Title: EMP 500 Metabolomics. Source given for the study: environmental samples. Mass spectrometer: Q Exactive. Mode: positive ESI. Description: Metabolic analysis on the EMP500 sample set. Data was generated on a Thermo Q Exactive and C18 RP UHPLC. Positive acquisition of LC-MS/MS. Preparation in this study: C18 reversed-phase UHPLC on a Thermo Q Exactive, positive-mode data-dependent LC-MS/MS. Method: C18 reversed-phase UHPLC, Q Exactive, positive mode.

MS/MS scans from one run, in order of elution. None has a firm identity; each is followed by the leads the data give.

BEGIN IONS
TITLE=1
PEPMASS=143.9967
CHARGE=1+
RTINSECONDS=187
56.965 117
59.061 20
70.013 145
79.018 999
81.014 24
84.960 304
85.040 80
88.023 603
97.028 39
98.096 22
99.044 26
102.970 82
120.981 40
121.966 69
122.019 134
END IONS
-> By mass alone: 79.018 C5H3O+. Formula: undetermined. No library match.

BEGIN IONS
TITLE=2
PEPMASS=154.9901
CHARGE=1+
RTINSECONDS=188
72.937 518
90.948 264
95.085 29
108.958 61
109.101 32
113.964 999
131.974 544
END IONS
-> Likely inorganic or metal-containing ion.

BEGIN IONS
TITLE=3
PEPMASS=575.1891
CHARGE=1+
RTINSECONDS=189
137.059 33 C8H9O2+
395.110 710
396.112 73
575.189 999 C30H32NaO10+ precursor
END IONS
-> Ion formula probably C30H32NaO10+.

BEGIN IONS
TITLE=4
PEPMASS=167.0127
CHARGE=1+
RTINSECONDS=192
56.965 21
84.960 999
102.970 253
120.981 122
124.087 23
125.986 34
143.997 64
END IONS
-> Likely inorganic or metal-containing ion.

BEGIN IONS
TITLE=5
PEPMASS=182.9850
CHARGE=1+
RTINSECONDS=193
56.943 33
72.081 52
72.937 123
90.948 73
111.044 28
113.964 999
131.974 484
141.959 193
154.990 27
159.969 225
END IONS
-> Likely inorganic or metal-containing ion.

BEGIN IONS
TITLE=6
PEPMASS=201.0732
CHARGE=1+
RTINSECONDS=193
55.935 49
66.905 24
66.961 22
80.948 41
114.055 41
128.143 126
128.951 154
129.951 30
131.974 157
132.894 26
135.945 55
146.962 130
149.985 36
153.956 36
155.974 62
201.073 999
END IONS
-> Likely inorganic or metal-containing ion.

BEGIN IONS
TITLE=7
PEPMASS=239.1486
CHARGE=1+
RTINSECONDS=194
73.029 167 C3H5O2+
87.044 46 C4H7O2+
89.060 999 C4H9O2+ from *CCOCCO
133.086 405 C6H13O3+ from *CCOCCOCCO
151.096 36
177.113 31
195.122 114 C8H19O5+ (C2H4O lost)
239.148 63 C10H23O6+ precursor
END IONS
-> Likely pentaethylene glycol, OCCOCCOCCOCCOCCO (C10H22O6, [M+H]+). Likely class: Organooxygen compounds.
Possible structures for C10H22O6 [M+H]+ (probability): pentaethylene glycol, OCCOCCOCCOCCOCCO: 0.88; other: 0.12

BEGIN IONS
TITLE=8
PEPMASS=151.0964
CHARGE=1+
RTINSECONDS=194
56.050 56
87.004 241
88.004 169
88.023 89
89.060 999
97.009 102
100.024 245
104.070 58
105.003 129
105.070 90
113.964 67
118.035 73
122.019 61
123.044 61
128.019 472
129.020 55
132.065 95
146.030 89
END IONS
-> [M+H]+ of C6H14O4; best candidate, uncertain: Triethylene glycol, OCCOCCOCCO. Much of the strong signal is not assigned to this ion.

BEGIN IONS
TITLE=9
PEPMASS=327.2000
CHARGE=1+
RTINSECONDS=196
73.029 139 C3H5O2+
87.044 79 C4H7O2+
89.060 999 C4H9O2+ from *CCOCCO
107.071 22
133.086 550 C6H13O3+ from *CCOCCOCCO
137.060 30
177.112 120 C8H17O4+ from *CCOCCOCCOCCO
283.174 99 C12H27O7+ (C2H4O lost)
327.199 25 C14H31O8+ precursor
END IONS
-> Likely heptaethylene glycol, OCCOCCOCCOCCOCCOCCOCCO (C14H30O8, [M+H]+). Likely class: Organooxygen compounds.
Possible structures for C14H30O8 [M+H]+ (probability): heptaethylene glycol, OCCOCCOCCOCCOCCOCCOCCO: 0.74; other: 0.26

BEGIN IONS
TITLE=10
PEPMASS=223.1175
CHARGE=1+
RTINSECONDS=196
73.029 999 C3H5O2+
89.060 491 C4H9O2+
107.070 29
113.963 181
131.974 64
133.086 156 C6H13O3+ (C3H6O3 lost)
141.959 174
149.023 58
153.959 22
155.975 245
156.983 57
159.969 154
174.992 22
176.981 30
177.956 159
195.122 114 C8H19O5+ (CO lost)
200.972 162
END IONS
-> [M+H]+ of C9H18O6; best candidate, uncertain: 2-[2-[2-(2-hydroxyethoxy)ethoxy]ethoxy]ethyl formate, O=COCCOCCOCCOCCO. Likely class: Carboxylic acids and derivatives.
Possible structures for C9H18O6 [M+H]+ (probability): 2-[2-[2-(2-hydroxyethoxy)ethoxy]ethoxy]ethyl formate, O=COCCOCCOCCOCCO: 0.51; other: 0.49

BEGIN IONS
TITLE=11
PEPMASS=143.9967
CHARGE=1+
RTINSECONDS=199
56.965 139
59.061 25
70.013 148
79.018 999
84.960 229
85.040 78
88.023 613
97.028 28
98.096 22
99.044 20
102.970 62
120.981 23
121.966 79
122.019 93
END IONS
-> By mass alone: 79.018 C5H3O+. Formula: undetermined. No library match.

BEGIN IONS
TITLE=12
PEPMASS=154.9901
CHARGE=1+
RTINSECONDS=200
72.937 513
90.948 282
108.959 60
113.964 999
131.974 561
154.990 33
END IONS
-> Likely inorganic or metal-containing ion.

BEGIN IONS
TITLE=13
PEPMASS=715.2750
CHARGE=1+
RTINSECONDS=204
131.049 53 C9H7O+
137.060 999 C8H9O2+
151.076 72 C9H11O2+
157.065 33
163.075 73 C10H11O2+
175.075 246 C11H11O2+
187.075 151 C12H11O2+
189.091 80 C12H13O2+
239.070 36
241.085 47 C15H13O3+
269.081 36
271.096 126 C16H15O4+
277.085 39
291.101 36
309.111 44 C19H17O4+
321.110 59
491.173 51
626.216 71
END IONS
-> Likely formula C40H42O12 ([M+H]+, ion C40H43O12+).
Possible structures for C40H42O12 [M+H]+ (probability): COc1cc(C2OCC3C(c4cc(OC)c(O)c(-c5cc(C6OCC7C(c8ccc(O)c(OC)c8)OCC67)cc(OC)c5O)c4)OCC23)ccc1O: 0.10; COc1cc(CC2COC(=O)C2Cc2cc(OC)c(O)c(-c3cc(CC4COC(=O)C4Cc4ccc(O)c(OC)c4)cc(OC)c3O)c2)ccc1O (in silico): 0.03; other: 0.87

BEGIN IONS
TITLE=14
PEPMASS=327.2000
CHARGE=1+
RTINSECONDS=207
73.029 198 C3H5O2+
87.044 90 C4H7O2+
89.060 999 C4H9O2+ from *CCOCCO
107.071 20
133.086 668 C6H13O3+ from *CCOCCOCCO
177.112 136 C8H17O4+ from *CCOCCOCCOCCO
195.123 20
239.148 20
283.174 192 C12H27O7+ (C2H4O lost)
327.201 30 C14H31O8+ precursor
END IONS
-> Likely heptaethylene glycol, OCCOCCOCCOCCOCCOCCOCCO (C14H30O8, [M+H]+). Likely class: Organooxygen compounds.
Possible structures for C14H30O8 [M+H]+ (probability): heptaethylene glycol, OCCOCCOCCOCCOCCOCCOCCO: 0.74; other: 0.26

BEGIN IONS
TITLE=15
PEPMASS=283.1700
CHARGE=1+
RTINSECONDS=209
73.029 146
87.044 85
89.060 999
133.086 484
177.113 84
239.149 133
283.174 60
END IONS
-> By mass alone: 89.060 C4H9O2+, 87.044 C4H7O2+, 73.029 C3H5O2+. Possible markers: 89.060 (polyethylene glycol unit). Formula: undetermined. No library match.

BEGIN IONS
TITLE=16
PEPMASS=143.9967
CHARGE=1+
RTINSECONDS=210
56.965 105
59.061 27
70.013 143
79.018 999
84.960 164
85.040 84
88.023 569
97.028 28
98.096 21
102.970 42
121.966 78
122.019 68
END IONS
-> By mass alone: 79.018 C5H3O+. Formula: undetermined. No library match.

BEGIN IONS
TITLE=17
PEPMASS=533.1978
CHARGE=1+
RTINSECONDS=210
73.029 18 C3H5O2+
89.059 15 C4H9O2+
315.996 14
369.116 27
371.130 123 C15H24NaO9+
475.161 17
533.200 999 C25H34NaO11+ precursor
END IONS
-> Ion formula probably C25H34NaO11+.

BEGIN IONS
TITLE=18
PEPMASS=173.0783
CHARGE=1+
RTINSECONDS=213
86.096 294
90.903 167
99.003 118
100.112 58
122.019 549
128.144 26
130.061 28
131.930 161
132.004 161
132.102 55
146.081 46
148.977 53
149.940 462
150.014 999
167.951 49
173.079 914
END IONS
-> Formula: undetermined. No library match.

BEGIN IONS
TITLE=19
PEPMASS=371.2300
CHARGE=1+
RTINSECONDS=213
73.029 225 C3H5O2+
87.044 73 C4H7O2+
89.060 999 C4H9O2+
133.086 634 C6H13O3+
177.112 137 C8H17O4+
327.201 73 C14H31O8+ (C2H4O lost)
END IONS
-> Likely Octaethylene glycol, OCCOCCOCCOCCOCCOCCOCCOCCO or a close isomer (C16H34O9, [M+H]+).
Possible structures for C16H34O9 [M+H]+ (probability): Octaethylene glycol, OCCOCCOCCOCCOCCOCCOCCOCCO: 0.46; other: 0.54

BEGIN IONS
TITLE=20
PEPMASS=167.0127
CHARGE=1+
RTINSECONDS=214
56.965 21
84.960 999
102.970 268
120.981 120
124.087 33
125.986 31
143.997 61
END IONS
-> Likely inorganic or metal-containing ion.

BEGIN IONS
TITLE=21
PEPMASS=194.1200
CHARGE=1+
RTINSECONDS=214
58.066 167 C3H8N+
87.044 18
89.060 218
107.049 31 C7H7O+ (C4H9NO lost)
107.070 13
133.086 54
135.044 523 C8H7O2+ (C3H9N lost)
136.048 26
194.117 999 C11H16NO2+ precursor
END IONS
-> Likely formula C11H15NO2 ([M+H]+, ion C11H16NO2+).
Possible structures for C11H15NO2 [M+H]+ (probability): Butyl 4-aminobenzoate, CCCCOC(=O)c1ccc(N)cc1: 0.20; pentyl pyridine-4-carboxylate, CCCCCOC(=O)c1ccncc1: 0.04; other: 0.76

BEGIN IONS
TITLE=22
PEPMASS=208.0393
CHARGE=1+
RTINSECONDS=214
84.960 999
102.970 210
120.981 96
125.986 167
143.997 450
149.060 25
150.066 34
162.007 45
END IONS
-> Probably not a sample metabolite as such: calcium adduct ion, CaC7H10N3O2+.

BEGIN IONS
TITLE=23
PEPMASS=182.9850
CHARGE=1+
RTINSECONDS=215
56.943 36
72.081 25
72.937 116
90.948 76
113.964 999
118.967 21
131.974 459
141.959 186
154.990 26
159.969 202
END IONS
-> Likely inorganic or metal-containing ion.

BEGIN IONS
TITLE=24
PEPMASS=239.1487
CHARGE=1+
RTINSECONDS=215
73.029 169 C3H5O2+
87.044 37
89.060 999 C4H9O2+ from *CCOCCO
91.054 58 C7H7+
107.070 40
133.086 428 C6H13O3+ from *CCOCCOCCO
151.097 34
177.112 46 C8H17O4+ from *CCOCCOCCOCCO
195.123 145 C8H19O5+ (C2H4O lost)
239.148 61 C10H23O6+ precursor
END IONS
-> Likely pentaethylene glycol, OCCOCCOCCOCCOCCO (C10H22O6, [M+H]+). Likely class: Organooxygen compounds.
Possible structures for C10H22O6 [M+H]+ (probability): pentaethylene glycol, OCCOCCOCCOCCOCCO: 0.88; other: 0.12

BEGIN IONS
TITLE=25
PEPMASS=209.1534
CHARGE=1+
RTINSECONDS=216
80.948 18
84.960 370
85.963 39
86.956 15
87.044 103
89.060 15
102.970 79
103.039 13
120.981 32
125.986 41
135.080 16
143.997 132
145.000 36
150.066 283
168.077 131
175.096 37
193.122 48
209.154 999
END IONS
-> The ion is C13H21O2+. A better scan would help confirm this.
